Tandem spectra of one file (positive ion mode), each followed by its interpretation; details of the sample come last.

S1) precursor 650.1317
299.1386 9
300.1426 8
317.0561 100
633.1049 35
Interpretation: Losses from the precursor: NH3 to 633.1049. Tentative formulas, best first: C26H32BrF3N3O8+ (79% of fragment height). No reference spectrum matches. RT = 2.2 min

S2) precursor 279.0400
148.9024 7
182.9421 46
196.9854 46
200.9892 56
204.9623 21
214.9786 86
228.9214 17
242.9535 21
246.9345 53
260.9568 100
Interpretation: Likely inorganic or metal-containing ion. (p = 0.65). RT = 2.3 min

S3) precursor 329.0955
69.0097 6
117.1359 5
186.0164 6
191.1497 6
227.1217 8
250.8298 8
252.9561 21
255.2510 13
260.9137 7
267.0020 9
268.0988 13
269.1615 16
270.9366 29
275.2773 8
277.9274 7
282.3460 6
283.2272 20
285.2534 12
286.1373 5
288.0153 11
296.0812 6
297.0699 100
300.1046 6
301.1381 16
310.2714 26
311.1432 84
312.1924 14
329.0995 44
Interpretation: Composition C11H18N2NaO8+; not identified further. This ion alone may not settle the call. Much of the strong signal is not assigned to this ion. RT = 2.3 min

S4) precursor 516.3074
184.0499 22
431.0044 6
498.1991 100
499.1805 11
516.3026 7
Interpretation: Composition C26H47NO7P+; not identified further. This scan alone may not settle the call. Much of the strong signal is not assigned to this ion. RT = 5.5 min

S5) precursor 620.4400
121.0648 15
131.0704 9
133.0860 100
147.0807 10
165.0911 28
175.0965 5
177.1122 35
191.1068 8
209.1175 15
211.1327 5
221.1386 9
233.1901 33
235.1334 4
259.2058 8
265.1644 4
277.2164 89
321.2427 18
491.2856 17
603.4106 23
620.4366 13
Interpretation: Low-mass fragments fit 165.0911 C10H13O2+, 133.0860 C6H13O3+, 131.0704 C6H11O3+, 121.0648 C8H9O+. Possible markers: 133.0860 (polyethylene glycol unit). No confident formula. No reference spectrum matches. RT = 5.8 min

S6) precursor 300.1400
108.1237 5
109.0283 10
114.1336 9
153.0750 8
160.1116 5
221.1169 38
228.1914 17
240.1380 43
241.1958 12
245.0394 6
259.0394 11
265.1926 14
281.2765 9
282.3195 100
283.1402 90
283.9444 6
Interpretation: Low-mass fragments fit 160.1116 C11H14N+. No confident formula. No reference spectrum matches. RT = 7.1 min

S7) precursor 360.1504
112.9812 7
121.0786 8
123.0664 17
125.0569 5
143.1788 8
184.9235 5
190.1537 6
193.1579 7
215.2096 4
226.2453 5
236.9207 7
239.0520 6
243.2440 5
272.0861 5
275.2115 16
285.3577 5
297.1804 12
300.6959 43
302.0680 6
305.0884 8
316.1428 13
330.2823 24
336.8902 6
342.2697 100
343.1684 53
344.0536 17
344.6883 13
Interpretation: Low-mass fragments fit 143.1788 C10H23+, 123.0664 C5H7N4+. No confident formula. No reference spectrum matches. RT = 8.4 min

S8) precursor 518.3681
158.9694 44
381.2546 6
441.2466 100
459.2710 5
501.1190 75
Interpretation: Composition C27H52NO8+; not identified further. This scan alone may not settle the call. Much of the strong signal is not assigned to this ion. RT = 8.7 min

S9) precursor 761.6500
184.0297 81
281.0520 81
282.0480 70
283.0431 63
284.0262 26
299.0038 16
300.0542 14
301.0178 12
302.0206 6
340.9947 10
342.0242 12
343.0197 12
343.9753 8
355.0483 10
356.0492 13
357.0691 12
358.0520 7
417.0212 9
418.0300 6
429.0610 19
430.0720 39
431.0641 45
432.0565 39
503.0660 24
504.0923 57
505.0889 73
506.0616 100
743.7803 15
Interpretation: Ion formula probably C43H90N2O6P+. This scan alone may not settle the call. RT = 22.6 min

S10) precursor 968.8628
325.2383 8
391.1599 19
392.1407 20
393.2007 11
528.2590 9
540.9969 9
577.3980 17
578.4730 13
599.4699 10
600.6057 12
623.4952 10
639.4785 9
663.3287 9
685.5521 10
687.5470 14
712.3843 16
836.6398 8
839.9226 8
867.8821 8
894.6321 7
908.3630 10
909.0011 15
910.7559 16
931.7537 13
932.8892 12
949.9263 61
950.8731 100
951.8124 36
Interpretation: Ion formula probably C62H114NO6+. RT = 27.3 min

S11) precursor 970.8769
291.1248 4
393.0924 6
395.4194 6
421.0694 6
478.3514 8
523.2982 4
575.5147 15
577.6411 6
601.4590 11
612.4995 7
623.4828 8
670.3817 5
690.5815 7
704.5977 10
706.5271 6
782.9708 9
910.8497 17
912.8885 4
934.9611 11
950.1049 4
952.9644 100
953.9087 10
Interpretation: Ion formula probably C62H116NO6+. RT = 27.7 min

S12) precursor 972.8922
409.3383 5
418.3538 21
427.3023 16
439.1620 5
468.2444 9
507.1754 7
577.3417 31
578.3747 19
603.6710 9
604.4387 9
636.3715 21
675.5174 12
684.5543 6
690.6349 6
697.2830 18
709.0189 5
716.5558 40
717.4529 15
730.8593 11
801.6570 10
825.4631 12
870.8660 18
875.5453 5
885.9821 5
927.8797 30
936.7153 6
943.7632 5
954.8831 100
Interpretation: Composition C62H118NO6+; not identified further. RT = 28.1 min

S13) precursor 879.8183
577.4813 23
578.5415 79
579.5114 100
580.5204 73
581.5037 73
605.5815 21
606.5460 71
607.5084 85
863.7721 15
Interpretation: Ion formula probably C55H108NO6+. The selected precursor is its M+1 isotope peak. RT = 28.5 min

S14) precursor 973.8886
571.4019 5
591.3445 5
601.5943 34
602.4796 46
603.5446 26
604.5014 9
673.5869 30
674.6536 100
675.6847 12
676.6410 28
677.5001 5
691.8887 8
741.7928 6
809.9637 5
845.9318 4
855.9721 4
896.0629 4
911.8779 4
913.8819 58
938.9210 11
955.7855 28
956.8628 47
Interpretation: Ion formula probably C61H117N2O6+. This ion alone may not settle the call. RT = 29.2 min

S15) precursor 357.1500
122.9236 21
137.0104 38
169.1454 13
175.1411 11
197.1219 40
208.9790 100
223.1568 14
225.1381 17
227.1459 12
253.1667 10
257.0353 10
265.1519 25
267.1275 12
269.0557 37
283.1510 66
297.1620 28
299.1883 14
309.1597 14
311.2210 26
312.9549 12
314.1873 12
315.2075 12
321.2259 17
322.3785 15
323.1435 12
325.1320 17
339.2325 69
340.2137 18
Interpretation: Losses from the precursor: C2H2O3 to 283.1510. No confident formula. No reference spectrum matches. RT = 34.0 min

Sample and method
Organism or sample type: Homo sapiens
Mass spectrometer: LTQ Velos ETD
Preparation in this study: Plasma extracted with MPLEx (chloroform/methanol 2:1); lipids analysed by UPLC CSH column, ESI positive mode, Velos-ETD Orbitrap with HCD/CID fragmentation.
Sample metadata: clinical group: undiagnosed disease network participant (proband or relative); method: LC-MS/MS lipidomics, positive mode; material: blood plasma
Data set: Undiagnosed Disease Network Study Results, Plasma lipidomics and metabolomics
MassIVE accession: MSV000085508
